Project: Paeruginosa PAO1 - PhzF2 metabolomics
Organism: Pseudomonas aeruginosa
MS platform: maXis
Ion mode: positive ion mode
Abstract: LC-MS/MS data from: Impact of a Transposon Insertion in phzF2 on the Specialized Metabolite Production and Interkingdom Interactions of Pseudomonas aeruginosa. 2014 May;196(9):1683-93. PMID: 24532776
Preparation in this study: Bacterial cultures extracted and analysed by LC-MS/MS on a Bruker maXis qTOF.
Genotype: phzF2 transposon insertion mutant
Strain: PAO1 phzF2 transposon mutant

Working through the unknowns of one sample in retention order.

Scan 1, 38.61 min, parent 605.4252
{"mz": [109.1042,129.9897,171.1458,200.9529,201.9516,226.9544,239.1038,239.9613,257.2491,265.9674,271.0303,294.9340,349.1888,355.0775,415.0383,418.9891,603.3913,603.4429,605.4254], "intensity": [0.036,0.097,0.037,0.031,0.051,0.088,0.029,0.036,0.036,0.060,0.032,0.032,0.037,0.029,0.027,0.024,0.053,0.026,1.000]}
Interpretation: Tentatively Polidocanol, CCCCCCCCCCCCOCCOCCOCCOCCOCCOCCOCCOCCOCCO or a related isomer (C30H62O10, [M+Na]+).

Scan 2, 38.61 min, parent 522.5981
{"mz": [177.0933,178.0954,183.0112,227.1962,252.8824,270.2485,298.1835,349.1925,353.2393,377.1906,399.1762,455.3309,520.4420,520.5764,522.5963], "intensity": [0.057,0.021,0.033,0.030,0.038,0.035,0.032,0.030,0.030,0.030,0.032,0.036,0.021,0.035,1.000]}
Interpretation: Ion formula probably C36H76N+. A better scan would help confirm this.

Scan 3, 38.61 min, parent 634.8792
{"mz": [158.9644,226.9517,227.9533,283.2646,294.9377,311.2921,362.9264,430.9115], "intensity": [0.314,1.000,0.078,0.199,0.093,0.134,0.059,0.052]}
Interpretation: Likely inorganic or metal-containing ion.

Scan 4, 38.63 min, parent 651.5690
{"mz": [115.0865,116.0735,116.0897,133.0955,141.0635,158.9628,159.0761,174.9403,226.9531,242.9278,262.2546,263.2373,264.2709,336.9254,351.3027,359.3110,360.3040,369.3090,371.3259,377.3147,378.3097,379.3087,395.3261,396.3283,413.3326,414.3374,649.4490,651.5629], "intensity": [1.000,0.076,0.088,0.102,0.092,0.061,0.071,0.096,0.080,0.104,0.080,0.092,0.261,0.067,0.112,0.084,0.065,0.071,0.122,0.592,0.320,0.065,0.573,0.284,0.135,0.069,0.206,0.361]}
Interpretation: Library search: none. Tentative formulas, best first: C39H75N2O5+, score 0.22. Fragments with one fitting formula: 159.0761 C6H11N2O3+, 115.0865 C5H11N2O+.

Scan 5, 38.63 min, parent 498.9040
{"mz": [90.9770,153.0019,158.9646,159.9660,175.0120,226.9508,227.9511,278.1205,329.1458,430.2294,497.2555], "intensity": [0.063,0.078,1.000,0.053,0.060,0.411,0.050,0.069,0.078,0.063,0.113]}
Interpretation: Likely inorganic or metal-containing ion.

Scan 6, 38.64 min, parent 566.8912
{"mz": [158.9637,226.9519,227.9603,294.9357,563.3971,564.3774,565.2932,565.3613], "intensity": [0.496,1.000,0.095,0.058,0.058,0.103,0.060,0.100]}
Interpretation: Likely inorganic or metal-containing ion.

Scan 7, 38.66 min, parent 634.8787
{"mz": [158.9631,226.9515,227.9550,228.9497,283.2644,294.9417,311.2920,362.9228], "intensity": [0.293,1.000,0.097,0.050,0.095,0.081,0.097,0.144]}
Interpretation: Likely inorganic or metal-containing ion.

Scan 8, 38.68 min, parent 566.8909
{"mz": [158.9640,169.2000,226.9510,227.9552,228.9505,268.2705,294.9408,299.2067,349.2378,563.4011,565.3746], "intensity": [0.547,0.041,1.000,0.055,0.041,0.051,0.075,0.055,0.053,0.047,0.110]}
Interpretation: Likely inorganic or metal-containing ion.

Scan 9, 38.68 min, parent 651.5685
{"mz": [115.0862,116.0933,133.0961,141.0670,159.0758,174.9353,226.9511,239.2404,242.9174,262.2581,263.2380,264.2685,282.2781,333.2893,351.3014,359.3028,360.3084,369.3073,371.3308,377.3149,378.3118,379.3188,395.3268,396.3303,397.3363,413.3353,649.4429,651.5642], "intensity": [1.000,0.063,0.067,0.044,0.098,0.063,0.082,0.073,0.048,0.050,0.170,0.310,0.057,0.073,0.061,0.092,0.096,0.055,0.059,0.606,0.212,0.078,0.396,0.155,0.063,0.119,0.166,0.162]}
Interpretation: Ion formula probably C39H75N2O5+.
Candidates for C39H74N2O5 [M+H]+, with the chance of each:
  CCCCCCCCC=CCCCCCC(CC(=O)NC(CCCN)C(=O)O)OC(=O)CCCCCCCCCCCCCCC (in silico), p=15%
  not listed, p=85%
Annotated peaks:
  m/z 651.5642 C39H75N2O5+ (precursor)
  m/z 395.3268 C23H43N2O3+
  m/z 378.3118 C24H42O3+•
  m/z 351.3014 C21H39N2O2+
  m/z 333.2893 C21H37N2O+
  m/z 264.2685 C18H34N+
  m/z 263.2380 C18H31O+
  m/z 159.0758 C6H11N2O3+
  m/z 141.0670 C6H9N2O2+
  m/z 115.0862 C5H11N2O+

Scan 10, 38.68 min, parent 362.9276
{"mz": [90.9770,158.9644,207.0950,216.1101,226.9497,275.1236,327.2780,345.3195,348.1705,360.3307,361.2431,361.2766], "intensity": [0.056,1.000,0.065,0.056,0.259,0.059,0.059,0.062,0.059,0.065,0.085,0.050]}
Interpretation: Likely inorganic or metal-containing ion. A better scan would help confirm this.

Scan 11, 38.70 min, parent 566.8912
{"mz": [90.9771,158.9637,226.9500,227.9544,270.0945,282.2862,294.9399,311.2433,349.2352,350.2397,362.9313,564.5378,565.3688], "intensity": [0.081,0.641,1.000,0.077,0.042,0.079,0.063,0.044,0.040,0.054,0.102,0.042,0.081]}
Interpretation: Likely inorganic or metal-containing ion.

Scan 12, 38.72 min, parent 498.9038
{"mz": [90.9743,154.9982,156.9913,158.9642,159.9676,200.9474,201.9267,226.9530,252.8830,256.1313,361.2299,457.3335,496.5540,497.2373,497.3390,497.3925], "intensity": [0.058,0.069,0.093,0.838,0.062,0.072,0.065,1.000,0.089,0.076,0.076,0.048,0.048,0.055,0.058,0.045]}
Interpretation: Likely inorganic or metal-containing ion.

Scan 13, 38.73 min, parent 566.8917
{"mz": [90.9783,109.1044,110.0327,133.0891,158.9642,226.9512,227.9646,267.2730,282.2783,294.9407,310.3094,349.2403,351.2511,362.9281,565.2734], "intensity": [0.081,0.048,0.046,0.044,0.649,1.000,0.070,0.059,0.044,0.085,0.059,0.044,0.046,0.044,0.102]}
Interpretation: Likely inorganic or metal-containing ion.

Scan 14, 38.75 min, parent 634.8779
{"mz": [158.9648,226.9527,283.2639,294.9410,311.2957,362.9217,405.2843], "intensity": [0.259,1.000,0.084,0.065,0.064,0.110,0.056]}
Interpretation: Likely inorganic or metal-containing ion.

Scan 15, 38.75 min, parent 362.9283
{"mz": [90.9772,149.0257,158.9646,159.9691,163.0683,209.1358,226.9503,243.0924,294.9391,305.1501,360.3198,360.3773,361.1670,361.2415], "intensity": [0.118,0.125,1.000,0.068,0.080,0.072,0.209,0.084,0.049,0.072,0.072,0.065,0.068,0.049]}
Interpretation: Likely inorganic or metal-containing ion.

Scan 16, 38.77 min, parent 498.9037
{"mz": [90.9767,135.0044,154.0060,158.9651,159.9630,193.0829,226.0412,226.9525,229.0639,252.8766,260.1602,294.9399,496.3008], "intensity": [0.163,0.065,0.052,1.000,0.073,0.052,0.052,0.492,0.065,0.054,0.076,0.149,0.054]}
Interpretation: Likely inorganic or metal-containing ion.

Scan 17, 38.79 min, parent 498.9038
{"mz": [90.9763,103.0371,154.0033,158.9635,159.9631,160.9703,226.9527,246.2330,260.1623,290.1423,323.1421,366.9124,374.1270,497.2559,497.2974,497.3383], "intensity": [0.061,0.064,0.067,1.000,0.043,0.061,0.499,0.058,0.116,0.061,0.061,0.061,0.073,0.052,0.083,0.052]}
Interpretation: Likely inorganic or metal-containing ion.

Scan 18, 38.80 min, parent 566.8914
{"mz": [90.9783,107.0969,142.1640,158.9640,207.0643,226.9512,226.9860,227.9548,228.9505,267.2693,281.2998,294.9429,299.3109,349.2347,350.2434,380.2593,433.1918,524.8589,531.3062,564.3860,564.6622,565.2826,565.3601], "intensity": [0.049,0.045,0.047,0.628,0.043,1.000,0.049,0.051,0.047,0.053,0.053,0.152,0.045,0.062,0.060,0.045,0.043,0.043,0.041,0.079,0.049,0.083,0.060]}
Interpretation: Reads as salt cluster ion (C8O8F12Na5+).

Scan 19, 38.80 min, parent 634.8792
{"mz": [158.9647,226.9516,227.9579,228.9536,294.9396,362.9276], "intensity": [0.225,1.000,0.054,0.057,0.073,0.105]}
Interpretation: Likely inorganic or metal-containing ion.
